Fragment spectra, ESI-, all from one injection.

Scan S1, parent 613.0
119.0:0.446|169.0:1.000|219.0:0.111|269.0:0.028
Tentative composition C28H13Cl4N2O6-. A better scan would help confirm this.

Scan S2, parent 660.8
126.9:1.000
Likely inorganic or metal-containing ion. A better scan would help confirm this.

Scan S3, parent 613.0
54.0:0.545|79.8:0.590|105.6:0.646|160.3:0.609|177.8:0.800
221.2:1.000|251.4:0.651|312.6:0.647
Likely inorganic or metal-containing ion. A better scan would help confirm this.

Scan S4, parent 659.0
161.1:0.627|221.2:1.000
Tentative composition C29H15Cl4N2O8-. This ion alone may not settle the call.

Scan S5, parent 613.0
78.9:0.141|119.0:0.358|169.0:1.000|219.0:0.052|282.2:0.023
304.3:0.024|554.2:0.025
Likely inorganic or metal-containing ion. A better scan would help confirm this.

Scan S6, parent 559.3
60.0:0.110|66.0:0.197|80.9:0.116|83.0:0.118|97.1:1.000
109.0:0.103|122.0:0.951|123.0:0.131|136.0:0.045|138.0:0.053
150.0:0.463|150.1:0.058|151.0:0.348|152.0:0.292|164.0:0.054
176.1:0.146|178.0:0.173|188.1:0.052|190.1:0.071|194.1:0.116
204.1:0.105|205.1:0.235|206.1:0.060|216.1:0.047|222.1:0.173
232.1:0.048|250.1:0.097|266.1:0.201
Tentative composition C29H39N2O9-.

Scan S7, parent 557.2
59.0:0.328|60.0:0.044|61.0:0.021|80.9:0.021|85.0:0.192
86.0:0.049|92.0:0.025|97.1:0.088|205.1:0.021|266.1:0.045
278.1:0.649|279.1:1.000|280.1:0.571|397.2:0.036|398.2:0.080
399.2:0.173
Likely formula C33H35FN2O5 ([M-H]-, ion C33H34FN2O5-).

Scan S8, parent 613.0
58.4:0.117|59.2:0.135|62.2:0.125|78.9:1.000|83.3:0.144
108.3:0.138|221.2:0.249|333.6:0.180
Likely inorganic or metal-containing ion.

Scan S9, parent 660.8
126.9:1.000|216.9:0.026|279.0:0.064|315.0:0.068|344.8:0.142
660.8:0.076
Likely inorganic or metal-containing ion.
